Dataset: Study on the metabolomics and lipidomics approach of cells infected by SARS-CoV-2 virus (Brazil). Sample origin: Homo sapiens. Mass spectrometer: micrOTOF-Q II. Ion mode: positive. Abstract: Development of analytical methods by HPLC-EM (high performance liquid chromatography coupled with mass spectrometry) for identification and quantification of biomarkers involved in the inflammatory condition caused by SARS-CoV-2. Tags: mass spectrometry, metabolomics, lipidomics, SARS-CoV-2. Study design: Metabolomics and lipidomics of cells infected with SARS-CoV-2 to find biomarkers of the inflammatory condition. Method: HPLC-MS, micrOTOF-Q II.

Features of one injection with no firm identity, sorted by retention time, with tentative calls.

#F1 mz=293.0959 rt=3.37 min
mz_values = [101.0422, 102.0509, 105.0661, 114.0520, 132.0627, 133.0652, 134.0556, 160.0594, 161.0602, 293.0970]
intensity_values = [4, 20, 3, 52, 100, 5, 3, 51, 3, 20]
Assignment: Tentative composition C10H17N2O8+. This spectrum alone may not be enough to confirm it.

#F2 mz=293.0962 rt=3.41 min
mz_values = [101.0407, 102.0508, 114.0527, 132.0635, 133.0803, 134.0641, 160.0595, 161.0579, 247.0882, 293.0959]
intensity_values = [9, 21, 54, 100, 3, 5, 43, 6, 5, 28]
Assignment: Tentative composition C10H17N2O8+. This spectrum alone may not be enough to confirm it.

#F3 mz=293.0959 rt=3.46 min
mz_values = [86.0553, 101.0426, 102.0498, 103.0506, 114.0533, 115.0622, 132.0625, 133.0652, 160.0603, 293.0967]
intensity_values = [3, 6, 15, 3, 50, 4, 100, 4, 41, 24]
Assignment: Best structure, with high confidence: EDTA, O=C(O)CN(CCN(CC(=O)O)CC(=O)O)CC(=O)O (C10H16N2O8, [M+H]+).

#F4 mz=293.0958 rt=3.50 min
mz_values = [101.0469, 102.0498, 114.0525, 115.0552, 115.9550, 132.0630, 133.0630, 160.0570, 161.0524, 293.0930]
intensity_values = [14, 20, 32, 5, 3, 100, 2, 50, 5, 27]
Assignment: Ion formula C10H17N2O8+; adduct and structure open. This scan alone may not settle the call.

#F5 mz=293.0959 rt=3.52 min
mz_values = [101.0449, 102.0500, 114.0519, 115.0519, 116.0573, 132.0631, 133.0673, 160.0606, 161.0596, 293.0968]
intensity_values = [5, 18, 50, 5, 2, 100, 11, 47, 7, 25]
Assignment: Ion formula C10H17N2O8+; adduct and structure open. This scan alone may not settle the call.

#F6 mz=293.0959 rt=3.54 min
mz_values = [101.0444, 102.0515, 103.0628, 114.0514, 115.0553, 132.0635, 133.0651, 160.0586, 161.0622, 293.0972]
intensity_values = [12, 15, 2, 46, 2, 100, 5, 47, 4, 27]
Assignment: Ion formula C10H17N2O8+; adduct and structure open. This scan alone may not settle the call.

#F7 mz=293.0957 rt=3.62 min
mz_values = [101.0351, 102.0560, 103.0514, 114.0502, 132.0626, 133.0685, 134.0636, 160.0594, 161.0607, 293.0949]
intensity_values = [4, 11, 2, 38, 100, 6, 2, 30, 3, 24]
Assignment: Ion formula C10H17N2O8+; adduct and structure open. This scan alone may not settle the call.

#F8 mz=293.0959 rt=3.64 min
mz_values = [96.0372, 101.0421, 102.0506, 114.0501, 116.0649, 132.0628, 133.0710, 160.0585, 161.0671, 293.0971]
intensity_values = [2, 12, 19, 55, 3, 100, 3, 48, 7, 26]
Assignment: Tentative composition C10H17N2O8+. This scan alone may not settle the call.

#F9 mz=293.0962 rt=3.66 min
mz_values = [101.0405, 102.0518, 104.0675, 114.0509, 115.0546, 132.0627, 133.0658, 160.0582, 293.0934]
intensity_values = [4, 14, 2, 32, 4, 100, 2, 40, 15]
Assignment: Tentative composition C10H17N2O8+. This scan alone may not settle the call.

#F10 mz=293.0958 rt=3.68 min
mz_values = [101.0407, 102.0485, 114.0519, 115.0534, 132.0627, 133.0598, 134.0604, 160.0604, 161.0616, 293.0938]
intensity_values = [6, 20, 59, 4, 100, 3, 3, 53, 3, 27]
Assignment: Tentative composition C10H17N2O8+. This scan alone may not settle the call.

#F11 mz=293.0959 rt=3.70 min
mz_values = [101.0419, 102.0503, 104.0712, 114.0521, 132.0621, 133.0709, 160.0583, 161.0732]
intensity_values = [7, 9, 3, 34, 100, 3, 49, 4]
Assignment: Tentative composition C10H17N2O8+. This scan alone may not settle the call.

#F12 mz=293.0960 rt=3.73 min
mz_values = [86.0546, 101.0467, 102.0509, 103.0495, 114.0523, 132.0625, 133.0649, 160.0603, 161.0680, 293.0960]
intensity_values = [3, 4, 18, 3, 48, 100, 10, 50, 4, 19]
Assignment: Tentative composition C10H17N2O8+. This scan alone may not settle the call.

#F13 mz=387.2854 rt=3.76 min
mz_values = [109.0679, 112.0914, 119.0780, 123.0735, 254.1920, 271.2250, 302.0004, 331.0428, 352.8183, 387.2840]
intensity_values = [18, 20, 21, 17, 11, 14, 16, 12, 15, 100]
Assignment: Tentative composition C25H39O3+. This scan alone may not settle the call.

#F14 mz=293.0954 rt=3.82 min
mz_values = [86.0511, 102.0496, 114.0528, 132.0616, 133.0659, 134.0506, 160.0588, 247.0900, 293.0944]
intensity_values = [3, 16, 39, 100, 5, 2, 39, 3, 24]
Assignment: Tentative composition C10H17N2O8+. This scan alone may not settle the call.

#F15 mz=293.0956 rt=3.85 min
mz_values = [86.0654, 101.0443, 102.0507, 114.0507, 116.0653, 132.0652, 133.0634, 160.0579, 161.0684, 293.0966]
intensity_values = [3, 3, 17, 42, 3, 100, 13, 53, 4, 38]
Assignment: Likely EDTA, O=C(O)CN(CCN(CC(=O)O)CC(=O)O)CC(=O)O (C10H16N2O8, [M+H]+). Class: Carboxylic acids and derivatives. This scan alone may not settle the call.
Candidates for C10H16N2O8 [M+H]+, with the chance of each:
  EDTA, O=C(O)CN(CCN(CC(=O)O)CC(=O)O)CC(=O)O (0.71)
  O=CC(O)N(CCN(CC(=O)O)CC(=O)O)CC(=O)O (0.05)
  something else (0.24)
Peak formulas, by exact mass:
  m/z 132.0652 C5H10NO3+
  m/z 133.0634 C9H9O+
  m/z 293.0966 C10H17N2O8+ precursor

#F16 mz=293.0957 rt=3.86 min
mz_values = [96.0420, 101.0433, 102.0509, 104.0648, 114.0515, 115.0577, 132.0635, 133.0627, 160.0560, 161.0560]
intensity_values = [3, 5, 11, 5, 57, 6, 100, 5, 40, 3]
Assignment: Tentative composition C10H17N2O8+. This scan alone may not settle the call.

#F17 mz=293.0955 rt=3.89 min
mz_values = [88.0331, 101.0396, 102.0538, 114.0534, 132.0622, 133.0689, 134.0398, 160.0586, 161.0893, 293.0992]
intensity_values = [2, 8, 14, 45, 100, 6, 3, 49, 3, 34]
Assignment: Tentative composition C10H17N2O8+. Class: Carboxylic acids and derivatives. This scan alone may not settle the call.
Peak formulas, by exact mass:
  m/z 102.0538 C4H8NO2+
  m/z 114.0534 C5H8NO2+
  m/z 160.0586 C6H10NO4+
  m/z 293.0992 C10H17N2O8+ precursor

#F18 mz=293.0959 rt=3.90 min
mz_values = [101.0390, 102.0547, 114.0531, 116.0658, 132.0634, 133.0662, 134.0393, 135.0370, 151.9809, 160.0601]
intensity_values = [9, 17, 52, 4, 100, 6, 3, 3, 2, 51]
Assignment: Best structure, with high confidence: EDTA, O=C(O)CN(CCN(CC(=O)O)CC(=O)O)CC(=O)O (C10H16N2O8, [M+H]+). Class: Carboxylic acids and derivatives.
Candidates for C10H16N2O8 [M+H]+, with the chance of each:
  EDTA, O=C(O)CN(CCN(CC(=O)O)CC(=O)O)CC(=O)O (0.94)
  something else (0.06)
Peak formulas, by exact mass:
  m/z 101.0390 C8H5+
  m/z 102.0547 C4H8NO2+
  m/z 114.0531 C5H8NO2+
  m/z 160.0601 C6H10NO4+ (*CCN(CC(=O)O)CC(=O)O)

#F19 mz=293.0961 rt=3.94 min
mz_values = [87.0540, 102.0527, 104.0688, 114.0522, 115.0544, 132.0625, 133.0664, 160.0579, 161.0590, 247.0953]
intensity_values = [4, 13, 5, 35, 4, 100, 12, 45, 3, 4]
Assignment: Tentative composition C10H17N2O8+. This scan alone may not settle the call.

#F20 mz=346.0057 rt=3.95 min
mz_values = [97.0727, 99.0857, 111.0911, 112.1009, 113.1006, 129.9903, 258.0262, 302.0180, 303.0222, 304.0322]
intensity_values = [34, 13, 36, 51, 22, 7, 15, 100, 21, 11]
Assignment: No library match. Formula: undetermined. Precursor loses CO2 to 302.0180. Fragments with one fitting formula: 111.0911 C6H11N2+.

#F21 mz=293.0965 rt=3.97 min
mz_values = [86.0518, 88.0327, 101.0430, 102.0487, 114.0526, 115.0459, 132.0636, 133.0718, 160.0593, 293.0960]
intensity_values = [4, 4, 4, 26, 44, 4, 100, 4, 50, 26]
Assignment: Tentative composition C10H17N2O8+. This scan alone may not settle the call.

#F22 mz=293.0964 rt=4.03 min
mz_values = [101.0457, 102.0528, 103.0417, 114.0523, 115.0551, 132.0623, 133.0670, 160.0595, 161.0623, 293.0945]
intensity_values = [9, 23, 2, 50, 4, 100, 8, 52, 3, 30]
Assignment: Ion formula C10H17N2O8+; adduct and structure open. This scan alone may not settle the call.

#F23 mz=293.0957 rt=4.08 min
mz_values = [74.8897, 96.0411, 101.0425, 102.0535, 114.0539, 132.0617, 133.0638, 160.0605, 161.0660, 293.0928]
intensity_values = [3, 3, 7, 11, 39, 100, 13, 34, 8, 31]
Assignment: Best structure, with high confidence: EDTA, O=C(O)CN(CCN(CC(=O)O)CC(=O)O)CC(=O)O (C10H16N2O8, [M+H]+).

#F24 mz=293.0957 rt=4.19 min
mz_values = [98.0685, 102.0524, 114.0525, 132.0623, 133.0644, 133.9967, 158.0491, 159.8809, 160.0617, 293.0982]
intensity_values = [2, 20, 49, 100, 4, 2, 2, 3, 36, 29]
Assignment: Ion formula C10H17N2O8+; adduct and structure open. This scan alone may not settle the call.

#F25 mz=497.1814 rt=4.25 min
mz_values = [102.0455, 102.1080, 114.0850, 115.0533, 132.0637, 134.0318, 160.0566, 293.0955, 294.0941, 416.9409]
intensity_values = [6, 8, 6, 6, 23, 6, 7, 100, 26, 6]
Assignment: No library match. Formula: undetermined. Fragments with one fitting formula: 132.0637 C5H10NO3+, 115.0533 C9H7+.

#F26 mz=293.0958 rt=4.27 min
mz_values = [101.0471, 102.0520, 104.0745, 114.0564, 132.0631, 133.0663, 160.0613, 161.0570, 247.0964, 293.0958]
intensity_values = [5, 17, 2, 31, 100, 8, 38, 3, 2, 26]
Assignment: Ion formula C10H17N2O8+; adduct and structure open. This scan alone may not settle the call.

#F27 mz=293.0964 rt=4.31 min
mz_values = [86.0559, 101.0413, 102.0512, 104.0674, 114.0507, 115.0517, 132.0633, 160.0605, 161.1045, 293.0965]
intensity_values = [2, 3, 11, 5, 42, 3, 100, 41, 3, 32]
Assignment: Ion formula C10H17N2O8+; adduct and structure open. This scan alone may not settle the call.

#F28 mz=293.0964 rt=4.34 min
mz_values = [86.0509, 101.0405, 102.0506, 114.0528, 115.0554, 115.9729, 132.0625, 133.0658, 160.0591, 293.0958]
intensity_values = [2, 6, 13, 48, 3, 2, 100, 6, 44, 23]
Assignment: Ion formula C10H17N2O8+; adduct and structure open. This scan alone may not settle the call.

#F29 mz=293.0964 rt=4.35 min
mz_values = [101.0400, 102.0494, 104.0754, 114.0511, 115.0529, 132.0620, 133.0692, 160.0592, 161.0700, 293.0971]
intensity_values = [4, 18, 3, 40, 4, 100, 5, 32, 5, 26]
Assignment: Ion formula C10H17N2O8+; adduct and structure open. This scan alone may not settle the call.

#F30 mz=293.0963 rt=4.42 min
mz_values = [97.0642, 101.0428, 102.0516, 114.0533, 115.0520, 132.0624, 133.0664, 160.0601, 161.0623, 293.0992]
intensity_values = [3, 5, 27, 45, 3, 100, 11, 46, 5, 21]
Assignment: Ion formula C10H17N2O8+; adduct and structure open. This scan alone may not settle the call.

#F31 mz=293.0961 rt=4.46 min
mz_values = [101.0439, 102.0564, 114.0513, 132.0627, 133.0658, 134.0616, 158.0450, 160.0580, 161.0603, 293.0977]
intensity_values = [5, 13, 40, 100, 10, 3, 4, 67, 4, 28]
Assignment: Tentative composition C10H17N2O8+. This scan alone may not settle the call.

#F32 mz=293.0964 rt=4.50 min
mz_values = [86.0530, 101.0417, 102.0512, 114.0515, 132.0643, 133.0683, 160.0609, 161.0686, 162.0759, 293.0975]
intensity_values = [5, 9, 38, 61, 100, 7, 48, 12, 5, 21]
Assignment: Tentatively EDTA, O=C(O)CN(CCN(CC(=O)O)CC(=O)O)CC(=O)O (C10H16N2O8, [M+H]+). This scan alone may not settle the call.
Candidates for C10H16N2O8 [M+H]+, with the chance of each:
  EDTA, O=C(O)CN(CCN(CC(=O)O)CC(=O)O)CC(=O)O (0.69)
  O=COCN(CCN(CC(=O)O)CC(=O)O)CC(=O)O (0.04)
  O=CC(O)N(CCN(CC(=O)O)CC(=O)O)CC(=O)O (0.04)
  something else (0.23)
Peak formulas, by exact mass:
  m/z 132.0643 C5H10NO3+
  m/z 160.0609 C6H10NO4+
  m/z 162.0759 C6H12NO4+
  m/z 293.0975 C10H17N2O8+ precursor

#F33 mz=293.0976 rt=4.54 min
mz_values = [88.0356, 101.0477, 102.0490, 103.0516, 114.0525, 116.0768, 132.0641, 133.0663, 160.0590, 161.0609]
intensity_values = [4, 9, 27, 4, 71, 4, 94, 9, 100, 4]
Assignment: Tentatively EDTA, O=C(O)CN(CCN(CC(=O)O)CC(=O)O)CC(=O)O (C10H16N2O8, [M+H]+). This scan alone may not settle the call.
Candidates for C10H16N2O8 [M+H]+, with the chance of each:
  EDTA, O=C(O)CN(CCN(CC(=O)O)CC(=O)O)CC(=O)O (0.66)
  O=COCN(CCN(CC(=O)O)CC(=O)O)CC(=O)O (0.04)
  O=CC(O)N(CCN(CC(=O)O)CC(=O)O)CC(=O)O (0.04)
  something else (0.26)
Peak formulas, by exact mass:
  m/z 132.0641 C5H10NO3+
  m/z 160.0590 C6H10NO4+

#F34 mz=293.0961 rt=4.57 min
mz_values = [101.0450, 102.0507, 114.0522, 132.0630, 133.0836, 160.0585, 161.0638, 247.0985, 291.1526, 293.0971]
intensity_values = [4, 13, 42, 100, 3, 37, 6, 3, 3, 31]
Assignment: Ion formula C10H17N2O8+; adduct and structure open. This scan alone may not settle the call.
